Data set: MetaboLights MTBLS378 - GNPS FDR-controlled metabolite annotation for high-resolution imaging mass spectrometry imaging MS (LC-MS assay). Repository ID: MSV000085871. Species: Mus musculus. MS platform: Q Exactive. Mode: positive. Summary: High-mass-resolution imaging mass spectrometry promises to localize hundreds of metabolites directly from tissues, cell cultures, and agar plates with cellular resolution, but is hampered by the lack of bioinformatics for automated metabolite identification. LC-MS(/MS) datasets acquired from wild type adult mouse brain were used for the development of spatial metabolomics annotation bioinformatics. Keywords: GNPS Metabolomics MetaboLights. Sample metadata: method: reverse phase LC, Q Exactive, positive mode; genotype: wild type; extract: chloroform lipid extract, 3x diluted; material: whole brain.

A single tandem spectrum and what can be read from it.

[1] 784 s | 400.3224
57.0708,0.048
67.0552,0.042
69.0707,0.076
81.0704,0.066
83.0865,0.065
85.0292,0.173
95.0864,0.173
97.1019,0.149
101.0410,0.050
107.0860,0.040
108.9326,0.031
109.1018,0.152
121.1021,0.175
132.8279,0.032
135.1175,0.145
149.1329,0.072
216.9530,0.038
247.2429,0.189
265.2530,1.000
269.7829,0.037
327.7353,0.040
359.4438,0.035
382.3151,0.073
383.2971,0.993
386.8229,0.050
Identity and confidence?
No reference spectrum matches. Tentative formulas, best first: C26H42NO2+ (85% of fragment height). The first would be C26H41NO2 as [M+H]+. If C26H42NO2+: main product ions: 383.2971 C26H39O2+, 265.2530 C18H33O+, 247.2429 C18H31+, 149.1329 C11H17+, 135.1175 C10H15+, 121.1021 C9H13+, 109.1018 C8H13+, 97.1019 C7H13+, 95.0864 C7H11+, 85.0292 C4H5O2+, 83.0865 C6H11+, 81.0704 C6H9+, 69.0707 C5H9+, 67.0552 C5H7+, 57.0708 C4H9+. Mass differences fit NH3 to 383.2971.
